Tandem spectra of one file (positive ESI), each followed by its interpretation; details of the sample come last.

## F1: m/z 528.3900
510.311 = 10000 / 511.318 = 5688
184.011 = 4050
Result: Best ion formula, uncertain: C29H54NO7+. This scan alone may not settle the call. Much of the strong signal is not assigned to this ion. Retention 467 s.

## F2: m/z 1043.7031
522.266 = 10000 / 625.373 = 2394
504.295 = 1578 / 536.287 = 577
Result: Ion formula C52H105N2O14P2+; adduct and structure open. This scan alone may not settle the call. Much of the strong signal is not assigned to this ion. Retention 472 s.

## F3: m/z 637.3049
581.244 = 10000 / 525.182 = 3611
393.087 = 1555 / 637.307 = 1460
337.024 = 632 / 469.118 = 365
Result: Losses from the precursor: C4H8 to 581.244. Best ion formula, uncertain: C33H51O8P2+. This ion alone may not settle the call. Estimated probability 0.75. Retention 473 s.

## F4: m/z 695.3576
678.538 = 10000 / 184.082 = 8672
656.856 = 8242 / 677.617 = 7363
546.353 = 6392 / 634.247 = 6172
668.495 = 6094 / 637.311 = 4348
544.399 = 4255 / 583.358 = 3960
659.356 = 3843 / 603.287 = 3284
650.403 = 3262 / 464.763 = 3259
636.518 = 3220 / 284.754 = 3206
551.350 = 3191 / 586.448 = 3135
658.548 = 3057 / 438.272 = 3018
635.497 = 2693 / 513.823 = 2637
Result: Best ion formula, uncertain: C35H57N2O8P2+. This ion alone may not settle the call. Retention 474 s.

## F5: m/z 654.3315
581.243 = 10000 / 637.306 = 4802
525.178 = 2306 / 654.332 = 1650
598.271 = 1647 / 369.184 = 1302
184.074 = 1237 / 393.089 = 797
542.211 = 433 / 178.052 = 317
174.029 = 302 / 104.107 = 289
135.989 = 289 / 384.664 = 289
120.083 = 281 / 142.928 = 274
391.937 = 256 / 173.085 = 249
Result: Losses from the precursor: NH3 to 637.306, C4H8 to 598.271. Best ion formula, uncertain: C33H54NO8P2+. Estimated probability 0.58. Retention 474 s.
Structure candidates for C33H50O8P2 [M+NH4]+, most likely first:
- 33% CC(C)(C)c1ccc(OP2(=O)OCC3(CO2)COP(=O)(Oc2ccc(C(C)(C)C)cc2C(C)(C)C)OC3)c(C(C)(C)C)c1
- 67% not listed

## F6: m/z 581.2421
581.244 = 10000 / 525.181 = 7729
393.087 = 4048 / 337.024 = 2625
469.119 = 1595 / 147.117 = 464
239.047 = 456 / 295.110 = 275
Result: Losses from the precursor: C4H8 to 525.181. Low-mass fragments fit 147.117 C11H15+. Tentative formulas, best first: C29H43O8P2+, score 0.30. Retention 480 s.

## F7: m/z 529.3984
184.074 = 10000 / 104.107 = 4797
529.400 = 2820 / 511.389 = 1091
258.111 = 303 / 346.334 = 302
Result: Losses from the precursor: H2O to 511.389. Low-mass fragments fit 104.107 C5H14NO+. Commonly read as 104.107 (choline), though other structures fit. Tentative formulas, best first: C32H53N2O4+, score 0.79. The first would be C32H52N2O4 as [M+H]+. Retention 485 s.

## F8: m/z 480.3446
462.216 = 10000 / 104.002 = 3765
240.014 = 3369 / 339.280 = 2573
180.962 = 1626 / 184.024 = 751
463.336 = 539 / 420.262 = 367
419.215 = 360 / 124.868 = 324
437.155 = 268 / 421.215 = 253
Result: Ion formula C24H51NO6P+; adduct and structure open. This scan alone may not settle the call. Retention 495 s.

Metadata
Organism or sample type: Homo sapiens
Instrument: LTQ Velos ETD
This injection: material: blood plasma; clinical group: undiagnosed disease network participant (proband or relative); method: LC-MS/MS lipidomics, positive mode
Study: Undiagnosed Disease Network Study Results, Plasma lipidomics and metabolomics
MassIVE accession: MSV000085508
